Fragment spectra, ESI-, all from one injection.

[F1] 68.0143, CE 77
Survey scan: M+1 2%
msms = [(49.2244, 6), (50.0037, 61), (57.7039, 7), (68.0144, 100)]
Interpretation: C3H2NO-; most likely C3H3NO as [M-H]-. No structure assigned. A better scan would help confirm this. Confidence 0.84. RT = 1032 s.
Fragment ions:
m/z 50.0037 C3N- (H2O lost)
m/z 68.0144 C3H2NO- (precursor)
Structure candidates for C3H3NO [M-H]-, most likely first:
2-aminocycloprop-2-en-1-one, Nc1cc1=O, p=0.24
Propiolamide, C#CC(N)=O, p=0.06
2-hydroxyprop-2-enenitrile, C=C(O)C#N, p=0.03
not listed, p=0.67

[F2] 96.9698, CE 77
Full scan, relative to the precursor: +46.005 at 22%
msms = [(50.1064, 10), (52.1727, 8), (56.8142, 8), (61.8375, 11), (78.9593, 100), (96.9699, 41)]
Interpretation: Tentative composition CH2ClO3-. A better scan would help confirm this. Confidence 0.89. RT = 1032 s.
Fragment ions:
m/z 78.9593 CClO2- (H2O lost)
m/z 96.9699 CH2ClO3- (precursor)
Structure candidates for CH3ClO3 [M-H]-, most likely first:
chloromethanetriol, OC(O)(O)Cl, p=0.23
not listed, p=0.77

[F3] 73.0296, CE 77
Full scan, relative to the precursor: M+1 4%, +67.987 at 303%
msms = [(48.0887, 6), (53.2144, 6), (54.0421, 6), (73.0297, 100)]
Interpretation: Composition C3H5O2-; not identified further. A better scan would help confirm this. RT = 1033 s

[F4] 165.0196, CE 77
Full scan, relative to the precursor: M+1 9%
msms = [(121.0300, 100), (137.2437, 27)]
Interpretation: C8H5O4-; most likely C8H6O4 as [M-H]-. No structure assigned. A better scan would help confirm this. Confidence 0.90. RT = 1033 s.
Fragment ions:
m/z 121.0300 C7H5O2- (CO2 lost)

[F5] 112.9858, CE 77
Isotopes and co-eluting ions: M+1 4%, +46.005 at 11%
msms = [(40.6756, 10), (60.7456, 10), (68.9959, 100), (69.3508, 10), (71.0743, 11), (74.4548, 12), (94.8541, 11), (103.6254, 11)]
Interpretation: Tentative composition C2F3O2-. Confidence 0.78. RT = 1033 s.
Fragment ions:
m/z 68.9959 CF3- (CO2 lost)

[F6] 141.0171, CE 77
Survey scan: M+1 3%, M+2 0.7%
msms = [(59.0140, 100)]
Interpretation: Tentative composition C4H6NaO4-. This ion alone may not settle the call. Confidence 0.89. RT = 1033 s.
Fragment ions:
m/z 59.0140 C2H3O2- (C2H3NaO2 lost)

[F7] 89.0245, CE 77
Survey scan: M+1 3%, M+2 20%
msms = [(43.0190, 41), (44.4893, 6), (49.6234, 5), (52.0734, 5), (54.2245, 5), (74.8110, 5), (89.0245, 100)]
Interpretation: Composition C3H5O3-; not identified further. A better scan would help confirm this. Confidence 0.98. RT = 1033 s.
Fragment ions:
m/z 43.0190 C2H3O- (CH2O2 lost)
m/z 89.0245 C3H5O3- (precursor)

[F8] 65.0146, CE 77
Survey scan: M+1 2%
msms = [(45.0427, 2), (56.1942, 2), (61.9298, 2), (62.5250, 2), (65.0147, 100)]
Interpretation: Composition C3HN2-; not identified further. A better scan would help confirm this. RT = 1033 s

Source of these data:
MS platform: Thermo Orbitrap Exploris 240
Sample: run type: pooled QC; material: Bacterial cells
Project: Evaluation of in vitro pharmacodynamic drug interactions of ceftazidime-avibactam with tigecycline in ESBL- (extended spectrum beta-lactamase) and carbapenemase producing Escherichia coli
